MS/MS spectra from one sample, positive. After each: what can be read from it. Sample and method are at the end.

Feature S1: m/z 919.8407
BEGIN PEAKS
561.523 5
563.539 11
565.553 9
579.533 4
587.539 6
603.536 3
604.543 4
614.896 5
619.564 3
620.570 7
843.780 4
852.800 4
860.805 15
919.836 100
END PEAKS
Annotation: Best ion formula, uncertain: C57H111N2O6+. This ion alone may not settle the call. Observed at 10.9 min.
Peak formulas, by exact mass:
563.539: C37H71O3+
565.553: C37H73O3+
579.533: C37H71O4+
843.780: C55H103O5+
852.800: C53H106NO6+
860.805: C55H106NO5+
919.836: C57H111N2O6+ (precursor)

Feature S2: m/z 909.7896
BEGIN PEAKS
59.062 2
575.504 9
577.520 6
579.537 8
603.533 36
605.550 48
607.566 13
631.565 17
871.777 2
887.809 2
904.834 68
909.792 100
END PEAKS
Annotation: Composition C57H106NaO6+; not identified further. Likely class: Glycerolipids. This ion alone may not settle the call. Observed at 10.9 min.

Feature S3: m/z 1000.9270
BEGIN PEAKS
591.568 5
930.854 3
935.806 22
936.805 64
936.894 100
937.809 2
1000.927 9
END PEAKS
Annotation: Best ion formula, uncertain: C64H122NO6+. A better scan would help confirm this. Observed at 10.9 min.
Peak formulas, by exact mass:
591.568: C39H75O3+
936.894: C59H118NO6+
1000.927: C64H122NO6+ (precursor)

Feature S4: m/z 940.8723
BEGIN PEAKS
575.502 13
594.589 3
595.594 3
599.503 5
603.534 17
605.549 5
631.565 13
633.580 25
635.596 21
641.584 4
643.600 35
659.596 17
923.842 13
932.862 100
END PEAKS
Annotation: Best ion formula, uncertain: C61H114NO5+. Observed at 11.2 min.
Peak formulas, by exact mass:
575.502: C37H67O4+
599.503: C39H67O4+
603.534: C39H71O4+
605.549: C39H73O4+
631.565: C41H75O4+
633.580: C41H77O4+
635.596: C41H79O4+
643.600: C43H79O3+
659.596: C43H79O4+
923.842: C61H111O5+

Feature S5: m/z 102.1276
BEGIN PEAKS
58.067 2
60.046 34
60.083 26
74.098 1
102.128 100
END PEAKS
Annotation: Best ion formula, uncertain: C6H16N+. May be an in-source fragment. Observed at 11.2 min.

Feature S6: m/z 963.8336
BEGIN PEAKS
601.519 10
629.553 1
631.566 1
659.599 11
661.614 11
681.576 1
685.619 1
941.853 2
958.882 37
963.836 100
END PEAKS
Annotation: Best ion formula, uncertain: C61H112NaO6+. Observed at 11.2 min.

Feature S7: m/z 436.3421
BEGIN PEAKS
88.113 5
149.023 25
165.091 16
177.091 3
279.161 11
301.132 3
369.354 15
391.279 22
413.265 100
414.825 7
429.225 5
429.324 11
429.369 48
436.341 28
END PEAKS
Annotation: Composition C26H46NO4+; not identified further. A better scan would help confirm this. Much of the strong signal is not assigned to this ion. Observed at 11.2 min.

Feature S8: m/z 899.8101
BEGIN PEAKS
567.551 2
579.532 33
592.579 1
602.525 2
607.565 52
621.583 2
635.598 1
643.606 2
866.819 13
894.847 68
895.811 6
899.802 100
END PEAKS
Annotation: Best ion formula, uncertain: C56H108NaO6+. Likely class: Glycerolipids. Observed at 11.2 min.

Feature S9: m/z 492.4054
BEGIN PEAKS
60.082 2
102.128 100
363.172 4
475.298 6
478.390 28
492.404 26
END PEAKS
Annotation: Best ion formula, uncertain: C30H54NO4+. Observed at 11.3 min.
Peak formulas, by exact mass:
102.128: C6H16N+
478.390: C29H52NO4+
492.404: C30H54NO4+ (precursor)

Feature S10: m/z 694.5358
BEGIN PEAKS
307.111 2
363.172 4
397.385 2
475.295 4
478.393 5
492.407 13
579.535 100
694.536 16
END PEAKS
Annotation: Composition C37H77NO8P+; not identified further. Observed at 11.3 min.

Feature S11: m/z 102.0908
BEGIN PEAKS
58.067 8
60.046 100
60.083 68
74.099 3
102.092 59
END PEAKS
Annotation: Best ion formula, uncertain: C5H12NO+. Observed at 11.3 min.

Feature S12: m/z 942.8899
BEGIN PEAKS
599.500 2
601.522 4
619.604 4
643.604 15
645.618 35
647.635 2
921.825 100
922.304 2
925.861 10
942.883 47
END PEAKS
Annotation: Composition C61H116NO5+; not identified further. Much of the strong signal is not assigned to this ion. Observed at 11.4 min.

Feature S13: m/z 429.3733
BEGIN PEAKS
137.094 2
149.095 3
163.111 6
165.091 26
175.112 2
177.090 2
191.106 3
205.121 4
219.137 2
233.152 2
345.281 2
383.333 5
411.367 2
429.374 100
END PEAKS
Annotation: Best ion formula, uncertain: C29H49O2+. A better scan would help confirm this. Observed at 11.5 min.
Peak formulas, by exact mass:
149.095: C10H13O+
163.111: C11H15O+
165.091: C10H13O2+
175.112: C12H15O+
177.090: C11H13O2+
191.106: C12H15O2+
205.121: C13H17O2+
219.137: C14H19O2+
233.152: C15H21O2+
345.281: C23H37O2+
383.333: C27H43O+
429.374: C29H49O2+ (precursor)
Structure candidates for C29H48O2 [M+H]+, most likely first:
Cc1c(C)c2c(c(C)c1O)CCC(C)(C=CCC(C)CCCC(C)CCCC(C)C)O2: 21%
not listed: 79%

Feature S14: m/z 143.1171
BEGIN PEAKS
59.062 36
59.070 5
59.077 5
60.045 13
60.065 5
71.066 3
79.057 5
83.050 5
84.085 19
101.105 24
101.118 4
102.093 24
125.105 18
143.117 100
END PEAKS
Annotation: Mass differences fit H2O to 125.105, C2H2O to 101.105. Small ions: 83.050 C5H7O+, 60.045 C2H6NO+. Observed at 11.5 min.

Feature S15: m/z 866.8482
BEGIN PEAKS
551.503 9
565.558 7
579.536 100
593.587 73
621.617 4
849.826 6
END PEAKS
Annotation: Best ion formula, uncertain: C55H112NO5+. Observed at 11.6 min.

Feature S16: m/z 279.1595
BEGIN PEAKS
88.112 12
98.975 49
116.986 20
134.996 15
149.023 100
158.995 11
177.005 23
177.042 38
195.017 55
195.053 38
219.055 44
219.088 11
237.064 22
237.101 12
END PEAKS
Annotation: Likely formula C16H22O4 ([M+H]+, ion C16H23O4+). Much of the strong signal is not assigned to this ion. Observed at 11.6 min.

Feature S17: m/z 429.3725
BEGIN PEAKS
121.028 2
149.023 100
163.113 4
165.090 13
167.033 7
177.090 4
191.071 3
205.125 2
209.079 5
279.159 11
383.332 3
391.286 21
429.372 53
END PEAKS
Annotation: Best ion formula, uncertain: C29H49O2+. A better scan would help confirm this. Much of the strong signal is not assigned to this ion. Observed at 11.8 min.

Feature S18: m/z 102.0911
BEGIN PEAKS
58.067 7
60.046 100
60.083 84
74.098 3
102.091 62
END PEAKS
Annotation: Best ion formula, uncertain: C5H12NO+. Observed at 11.9 min.

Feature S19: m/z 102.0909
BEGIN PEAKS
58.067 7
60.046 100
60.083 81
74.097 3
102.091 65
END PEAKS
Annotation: Best ion formula, uncertain: C5H12NO+. Observed at 13.1 min.

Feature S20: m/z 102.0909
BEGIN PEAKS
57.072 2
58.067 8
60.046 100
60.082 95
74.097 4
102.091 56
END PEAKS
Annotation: Best ion formula, uncertain: C5H12NO+. Observed at 15.4 min.

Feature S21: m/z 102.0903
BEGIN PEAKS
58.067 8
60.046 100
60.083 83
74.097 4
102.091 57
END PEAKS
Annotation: Best ion formula, uncertain: C5H12NO+. Observed at 17.3 min.

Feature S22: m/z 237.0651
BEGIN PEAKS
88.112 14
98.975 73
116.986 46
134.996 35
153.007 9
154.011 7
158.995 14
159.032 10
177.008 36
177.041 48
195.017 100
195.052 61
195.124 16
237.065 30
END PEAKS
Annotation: Likely metal adduct ion. Observed at 17.8 min.

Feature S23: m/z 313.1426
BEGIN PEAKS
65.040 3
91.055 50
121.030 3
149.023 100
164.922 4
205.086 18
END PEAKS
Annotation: Ranked ion formulas (unconfirmed): C19H21O4+ (score 0.62, explains 81%); C12H26O7P+ (score 0.19, explains 81%). Top candidate: [M+H]+ of C19H20O4. If C19H21O4+: main product ions: 205.086 C12H13O3+, 149.023 C8H5O3+, 91.055 C7H7+. Observed at 17.9 min.

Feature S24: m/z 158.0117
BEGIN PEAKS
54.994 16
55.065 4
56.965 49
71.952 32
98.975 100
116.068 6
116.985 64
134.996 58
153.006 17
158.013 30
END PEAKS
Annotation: Likely inorganic or metal-containing ion. Observed at 18.0 min.

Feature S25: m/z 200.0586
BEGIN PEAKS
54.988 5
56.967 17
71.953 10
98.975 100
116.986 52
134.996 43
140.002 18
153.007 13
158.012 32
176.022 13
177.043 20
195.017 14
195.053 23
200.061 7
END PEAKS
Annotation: Probably not a sample metabolite as such: calcium adduct ion, CaC7H14NO3+. Observed at 18.0 min.

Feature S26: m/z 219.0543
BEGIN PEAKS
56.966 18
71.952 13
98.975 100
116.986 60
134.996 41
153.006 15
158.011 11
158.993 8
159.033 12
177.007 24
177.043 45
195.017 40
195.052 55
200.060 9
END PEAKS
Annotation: Mass differences fit C2H2O to 177.043, C3H6 to 177.007, C2H4O2 to 159.033. Observed at 18.0 min.

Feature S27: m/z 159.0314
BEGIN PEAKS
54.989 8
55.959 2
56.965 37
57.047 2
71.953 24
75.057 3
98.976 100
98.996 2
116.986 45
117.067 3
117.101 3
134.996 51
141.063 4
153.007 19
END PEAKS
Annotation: Likely inorganic or metal-containing ion. Observed at 18.1 min.

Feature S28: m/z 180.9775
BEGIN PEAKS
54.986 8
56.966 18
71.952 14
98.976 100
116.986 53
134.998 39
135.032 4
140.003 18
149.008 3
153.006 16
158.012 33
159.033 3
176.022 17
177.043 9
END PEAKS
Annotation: Probably not a sample metabolite as such: calcium adduct ion, CaC4H6O4Na+. Observed at 18.1 min.

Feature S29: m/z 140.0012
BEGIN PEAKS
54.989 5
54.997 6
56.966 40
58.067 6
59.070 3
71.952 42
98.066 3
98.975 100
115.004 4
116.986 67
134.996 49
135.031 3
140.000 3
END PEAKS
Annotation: Likely inorganic or metal-containing ion. Observed at 18.2 min.

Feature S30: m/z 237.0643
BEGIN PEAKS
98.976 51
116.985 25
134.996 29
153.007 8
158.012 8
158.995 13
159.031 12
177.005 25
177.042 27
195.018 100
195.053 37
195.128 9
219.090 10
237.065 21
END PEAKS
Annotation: Likely metal adduct ion. Observed at 18.2 min.

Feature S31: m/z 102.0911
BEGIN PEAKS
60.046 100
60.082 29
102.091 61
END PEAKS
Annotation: Best ion formula, uncertain: C5H12NO+. Observed at 18.2 min.

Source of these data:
Species: Mus musculus
Time: 10 months
Material: plasma
Treatment: maternal Mediterranean diet plus BPA
Title: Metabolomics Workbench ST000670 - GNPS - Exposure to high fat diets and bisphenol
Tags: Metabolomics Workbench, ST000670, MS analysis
